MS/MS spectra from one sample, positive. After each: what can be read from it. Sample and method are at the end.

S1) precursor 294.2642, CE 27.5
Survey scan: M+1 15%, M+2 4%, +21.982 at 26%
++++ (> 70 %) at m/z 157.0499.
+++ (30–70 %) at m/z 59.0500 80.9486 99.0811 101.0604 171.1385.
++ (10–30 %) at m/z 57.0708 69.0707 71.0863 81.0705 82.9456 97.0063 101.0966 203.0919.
Tentative composition C15H36NO4+. Retention 62 s.

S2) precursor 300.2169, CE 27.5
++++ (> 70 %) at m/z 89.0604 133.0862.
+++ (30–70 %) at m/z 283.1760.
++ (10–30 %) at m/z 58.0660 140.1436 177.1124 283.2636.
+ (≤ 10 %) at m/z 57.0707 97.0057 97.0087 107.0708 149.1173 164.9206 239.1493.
Composition C16H30NO4+; not identified further. A better scan would help confirm this. Confidence 0.94. The spectrum may be mixed. Retention 62 s.
Fragment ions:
149.1173 C7H17O3+ (C9H13NO lost)
107.0708 C4H11O3+ (C12H19NO lost)
57.0707 C4H9+

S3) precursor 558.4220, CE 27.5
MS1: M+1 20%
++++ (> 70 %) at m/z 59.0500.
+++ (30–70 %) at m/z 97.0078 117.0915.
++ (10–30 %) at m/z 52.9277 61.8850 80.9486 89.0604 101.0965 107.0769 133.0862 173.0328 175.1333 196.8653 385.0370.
Tentatively PPG (9), CC(O)COC(C)COC(C)COC(C)COC(C)COC(C)COC(C)COC(C)COC(C)CO (C27H56O10, [M+NH4]+). Likely class: Organooxygen compounds. Confidence 0.50. Retention 62 s.
Chance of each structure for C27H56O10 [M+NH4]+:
PPG (9), CC(O)COC(C)COC(C)COC(C)COC(C)COC(C)COC(C)COC(C)COC(C)CO: 0.50
CC(C)OCC(C)OCC(C)OCC(C)OCC(C)OCC(C)OCC(C)OCCOCCOCCO (in silico): 0.03
something else: 0.47
Fragment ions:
175.1333 C9H19O3+
173.0328 C6H7NO5+•
133.0862 C6H13O3+
117.0915 C6H13O2+
101.0965 C6H13O+
89.0604 C4H9O2+
59.0500 C3H7O+

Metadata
Source: Homo sapiens
Mass spectrometer: Thermo Q Exactive Orbitrap
Run details: material: Adipocyte spheroids; time: day 19; method: hexane phase; reversed phase C18; positive mode; strain: TERT-hWA; treatment: adipogenic differentiation cocktail; extract: hexane phase
Study: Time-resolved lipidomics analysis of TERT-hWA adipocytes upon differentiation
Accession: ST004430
